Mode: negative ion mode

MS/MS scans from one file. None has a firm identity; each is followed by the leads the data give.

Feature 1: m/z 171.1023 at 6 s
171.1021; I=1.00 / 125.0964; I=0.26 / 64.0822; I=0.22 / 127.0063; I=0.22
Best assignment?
The ion is C9H15O3-.

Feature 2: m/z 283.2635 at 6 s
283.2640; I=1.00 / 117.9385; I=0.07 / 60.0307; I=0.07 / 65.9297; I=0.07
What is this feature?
Tentative composition C18H35O2-.

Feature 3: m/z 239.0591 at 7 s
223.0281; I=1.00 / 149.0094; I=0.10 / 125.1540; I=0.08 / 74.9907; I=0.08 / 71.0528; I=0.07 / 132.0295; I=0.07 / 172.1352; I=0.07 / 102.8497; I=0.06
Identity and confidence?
Tentative formulas, best first: C8H15O6S-, score 0.56. Top candidate: [M-H]- of C8H16O6S. If C8H15O6S-: peaks explained: 223.0281 C7H11O6S-, 149.0094 C4H5O6-, 74.9907 C2H3OS-.
